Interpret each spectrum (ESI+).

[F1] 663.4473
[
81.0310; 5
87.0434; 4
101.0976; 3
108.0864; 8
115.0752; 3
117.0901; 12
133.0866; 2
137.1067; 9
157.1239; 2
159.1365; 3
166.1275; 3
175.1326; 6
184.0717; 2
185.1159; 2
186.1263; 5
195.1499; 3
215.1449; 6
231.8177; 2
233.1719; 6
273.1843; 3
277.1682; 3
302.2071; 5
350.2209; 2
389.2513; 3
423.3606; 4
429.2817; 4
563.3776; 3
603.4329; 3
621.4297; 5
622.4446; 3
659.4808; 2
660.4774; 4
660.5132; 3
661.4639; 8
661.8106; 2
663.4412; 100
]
Low-mass fragments fit 137.1067 C8H13N2+, 115.0752 C6H11O2+, 87.0434 C4H7O2+. Retention 8.6 min.

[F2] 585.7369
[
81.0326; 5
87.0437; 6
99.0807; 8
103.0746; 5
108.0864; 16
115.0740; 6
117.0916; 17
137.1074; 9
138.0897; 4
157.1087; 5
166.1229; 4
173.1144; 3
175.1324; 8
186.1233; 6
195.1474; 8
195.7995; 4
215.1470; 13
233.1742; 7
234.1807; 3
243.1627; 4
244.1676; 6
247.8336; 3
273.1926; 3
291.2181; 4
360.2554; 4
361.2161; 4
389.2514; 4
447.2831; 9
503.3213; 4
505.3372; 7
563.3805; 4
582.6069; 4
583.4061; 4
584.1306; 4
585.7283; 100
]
Low-mass fragments fit 166.1229 C10H16NO+, 137.1074 C8H13N2+, 99.0807 C6H11O+, 87.0437 C4H7O2+. Retention 8.6 min.

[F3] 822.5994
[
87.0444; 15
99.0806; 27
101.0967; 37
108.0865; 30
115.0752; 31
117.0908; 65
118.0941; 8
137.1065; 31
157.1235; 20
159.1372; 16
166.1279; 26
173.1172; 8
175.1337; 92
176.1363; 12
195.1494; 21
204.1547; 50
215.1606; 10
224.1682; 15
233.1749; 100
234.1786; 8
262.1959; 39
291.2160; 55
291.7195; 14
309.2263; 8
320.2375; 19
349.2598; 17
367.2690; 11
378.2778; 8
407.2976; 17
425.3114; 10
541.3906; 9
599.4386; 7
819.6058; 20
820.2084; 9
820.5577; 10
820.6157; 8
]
Tentative composition C47H85NO8P+. Retention 8.6 min.
Annotated peaks: 87.0444 = C4H7O2+; 99.0806 = C6H11O+; 101.0967 = C6H13O+; 115.0752 = C6H11O2+; 117.0908 = C6H13O2+; 159.1372 = C9H19O2+; 173.1172 = C9H17O3+; 233.1749 = C12H25O4+; 291.2160 = C15H31O5+; 320.2375 = C23H30N+; 349.2598 = C21H35NO3+•

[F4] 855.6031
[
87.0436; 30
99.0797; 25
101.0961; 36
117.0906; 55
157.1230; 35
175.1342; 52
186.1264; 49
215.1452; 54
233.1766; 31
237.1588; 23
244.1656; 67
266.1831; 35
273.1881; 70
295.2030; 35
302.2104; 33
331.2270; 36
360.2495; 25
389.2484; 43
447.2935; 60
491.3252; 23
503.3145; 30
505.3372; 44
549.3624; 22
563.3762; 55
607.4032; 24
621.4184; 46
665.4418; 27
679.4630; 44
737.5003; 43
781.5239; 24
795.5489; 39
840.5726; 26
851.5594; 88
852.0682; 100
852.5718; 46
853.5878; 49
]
Low-mass fragments fit 101.0961 C6H13O+, 87.0436 C4H7O2+. Retention 8.6 min.

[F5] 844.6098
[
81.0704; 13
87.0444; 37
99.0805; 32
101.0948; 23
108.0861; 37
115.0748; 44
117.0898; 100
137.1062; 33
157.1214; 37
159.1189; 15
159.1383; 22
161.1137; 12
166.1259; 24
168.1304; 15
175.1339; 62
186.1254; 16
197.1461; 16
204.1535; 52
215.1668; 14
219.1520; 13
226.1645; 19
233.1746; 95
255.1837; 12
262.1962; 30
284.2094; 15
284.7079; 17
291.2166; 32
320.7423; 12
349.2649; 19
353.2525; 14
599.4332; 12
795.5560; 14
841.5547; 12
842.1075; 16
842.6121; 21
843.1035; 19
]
Low-mass fragments fit 159.1383 C9H19O2+, 99.0805 C6H11O+, 87.0444 C4H7O2+, 81.0704 C6H9+. Retention 8.6 min.

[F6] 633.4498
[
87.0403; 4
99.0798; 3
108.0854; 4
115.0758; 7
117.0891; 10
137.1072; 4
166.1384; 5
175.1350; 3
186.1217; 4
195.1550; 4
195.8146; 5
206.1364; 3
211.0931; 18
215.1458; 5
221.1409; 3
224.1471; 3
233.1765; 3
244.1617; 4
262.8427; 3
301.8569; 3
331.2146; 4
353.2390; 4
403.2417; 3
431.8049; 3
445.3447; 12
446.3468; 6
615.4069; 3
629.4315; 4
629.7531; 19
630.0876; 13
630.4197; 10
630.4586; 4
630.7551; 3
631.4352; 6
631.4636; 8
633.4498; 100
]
Tentative composition C39H62NaO5+. This ion alone may not settle the call. Retention 8.5 min.

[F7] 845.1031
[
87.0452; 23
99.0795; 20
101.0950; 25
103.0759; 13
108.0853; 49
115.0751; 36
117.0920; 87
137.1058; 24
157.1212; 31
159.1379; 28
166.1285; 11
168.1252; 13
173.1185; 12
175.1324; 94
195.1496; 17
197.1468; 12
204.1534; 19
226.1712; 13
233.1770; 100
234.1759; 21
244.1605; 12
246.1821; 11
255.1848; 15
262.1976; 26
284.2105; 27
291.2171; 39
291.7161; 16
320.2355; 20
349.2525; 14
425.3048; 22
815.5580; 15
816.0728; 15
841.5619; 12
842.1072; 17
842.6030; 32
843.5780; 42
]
Low-mass fragments fit 159.1379 C9H19O2+, 115.0751 C6H11O2+, 103.0759 C5H11O2+. Retention 8.6 min.

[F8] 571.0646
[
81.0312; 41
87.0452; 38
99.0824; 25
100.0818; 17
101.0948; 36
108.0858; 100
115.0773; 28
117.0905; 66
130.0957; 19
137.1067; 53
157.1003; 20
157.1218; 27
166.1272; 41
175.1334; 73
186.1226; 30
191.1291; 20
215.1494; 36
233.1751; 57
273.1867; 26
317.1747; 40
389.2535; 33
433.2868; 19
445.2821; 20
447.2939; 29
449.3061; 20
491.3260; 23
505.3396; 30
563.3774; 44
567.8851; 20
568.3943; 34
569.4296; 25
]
Low-mass fragments fit 157.1218 C9H17O2+, 157.1003 C12H13+, 137.1067 C8H13N2+. Retention 8.6 min.

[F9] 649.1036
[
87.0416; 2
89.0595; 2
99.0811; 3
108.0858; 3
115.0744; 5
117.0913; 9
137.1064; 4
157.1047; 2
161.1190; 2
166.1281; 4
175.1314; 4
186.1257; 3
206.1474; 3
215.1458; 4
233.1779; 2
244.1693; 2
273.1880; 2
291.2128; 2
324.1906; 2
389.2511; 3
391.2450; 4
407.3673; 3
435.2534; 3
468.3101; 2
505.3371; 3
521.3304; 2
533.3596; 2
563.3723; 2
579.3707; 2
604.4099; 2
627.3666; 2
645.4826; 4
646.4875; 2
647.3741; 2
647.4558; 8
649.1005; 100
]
Low-mass fragments fit 137.1064 C8H13N2+, 117.0913 C6H13O2+, 89.0595 C4H9O2+. Commonly read as 89.0595 (polyethylene glycol unit), though other structures fit. Retention 8.6 min.

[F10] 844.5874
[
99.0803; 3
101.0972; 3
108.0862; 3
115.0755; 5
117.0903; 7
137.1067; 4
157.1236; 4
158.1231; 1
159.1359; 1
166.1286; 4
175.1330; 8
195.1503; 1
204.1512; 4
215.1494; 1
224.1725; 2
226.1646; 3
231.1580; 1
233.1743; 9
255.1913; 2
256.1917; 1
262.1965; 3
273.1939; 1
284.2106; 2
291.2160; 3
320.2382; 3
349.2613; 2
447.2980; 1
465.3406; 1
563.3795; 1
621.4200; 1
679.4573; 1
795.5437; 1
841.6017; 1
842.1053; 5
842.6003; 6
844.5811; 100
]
Low-mass fragments fit 137.1067 C8H13N2+, 115.0755 C6H11O2+, 99.0803 C6H11O+. Retention 8.6 min.

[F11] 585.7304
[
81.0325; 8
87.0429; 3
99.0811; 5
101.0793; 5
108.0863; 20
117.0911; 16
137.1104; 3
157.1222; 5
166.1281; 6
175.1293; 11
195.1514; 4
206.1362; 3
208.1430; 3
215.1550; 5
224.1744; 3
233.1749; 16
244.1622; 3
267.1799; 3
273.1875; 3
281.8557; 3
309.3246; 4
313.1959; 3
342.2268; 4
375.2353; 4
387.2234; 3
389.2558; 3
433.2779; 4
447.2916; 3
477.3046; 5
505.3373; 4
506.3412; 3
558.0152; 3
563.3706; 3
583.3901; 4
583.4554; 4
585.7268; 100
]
Low-mass fragments fit 157.1222 C9H17O2+, 117.0911 C6H13O2+. Retention 8.6 min.

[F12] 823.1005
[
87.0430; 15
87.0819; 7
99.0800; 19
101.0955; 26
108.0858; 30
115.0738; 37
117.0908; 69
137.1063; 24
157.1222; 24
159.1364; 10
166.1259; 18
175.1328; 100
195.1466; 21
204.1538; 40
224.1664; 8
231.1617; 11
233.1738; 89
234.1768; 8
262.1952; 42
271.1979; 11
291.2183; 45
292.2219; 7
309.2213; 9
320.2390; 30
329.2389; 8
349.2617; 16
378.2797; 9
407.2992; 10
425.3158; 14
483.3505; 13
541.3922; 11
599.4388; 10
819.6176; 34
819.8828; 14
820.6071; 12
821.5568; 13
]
Low-mass fragments fit 157.1222 C9H17O2+, 117.0908 C6H13O2+. Retention 8.6 min.

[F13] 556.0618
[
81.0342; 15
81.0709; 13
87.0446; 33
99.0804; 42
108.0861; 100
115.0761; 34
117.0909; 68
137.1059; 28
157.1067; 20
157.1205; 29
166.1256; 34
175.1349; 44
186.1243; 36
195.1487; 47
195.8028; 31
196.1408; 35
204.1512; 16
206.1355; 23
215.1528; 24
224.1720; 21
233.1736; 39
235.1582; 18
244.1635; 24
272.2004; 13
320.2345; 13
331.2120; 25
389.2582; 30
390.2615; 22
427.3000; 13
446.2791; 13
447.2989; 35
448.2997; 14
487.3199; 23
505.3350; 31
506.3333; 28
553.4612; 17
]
Low-mass fragments fit 117.0909 C6H13O2+, 99.0804 C6H11O+, 87.0446 C4H7O2+. Retention 8.6 min.

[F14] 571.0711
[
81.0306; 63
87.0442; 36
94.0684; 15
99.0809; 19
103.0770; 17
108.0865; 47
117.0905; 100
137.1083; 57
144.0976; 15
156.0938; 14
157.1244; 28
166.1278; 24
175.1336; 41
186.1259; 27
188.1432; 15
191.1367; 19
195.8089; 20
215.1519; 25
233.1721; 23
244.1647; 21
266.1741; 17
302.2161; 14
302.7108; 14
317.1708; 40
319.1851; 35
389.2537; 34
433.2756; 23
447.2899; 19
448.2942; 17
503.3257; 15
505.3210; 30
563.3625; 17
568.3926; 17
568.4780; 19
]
Low-mass fragments fit 99.0809 C6H11O+, 87.0442 C4H7O2+. Retention 8.6 min.

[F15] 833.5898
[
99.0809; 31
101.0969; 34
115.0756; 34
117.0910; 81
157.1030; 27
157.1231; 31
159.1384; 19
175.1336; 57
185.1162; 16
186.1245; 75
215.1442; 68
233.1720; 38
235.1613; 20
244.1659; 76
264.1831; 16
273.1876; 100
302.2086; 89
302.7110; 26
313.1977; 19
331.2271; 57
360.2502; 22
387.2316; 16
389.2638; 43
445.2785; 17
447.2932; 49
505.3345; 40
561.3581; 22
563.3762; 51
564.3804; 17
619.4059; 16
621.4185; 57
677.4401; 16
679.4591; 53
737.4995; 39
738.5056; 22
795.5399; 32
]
Low-mass fragments fit 159.1384 C9H19O2+, 117.0910 C6H13O2+, 115.0756 C6H11O2+, 99.0809 C6H11O+. Retention 8.6 min.
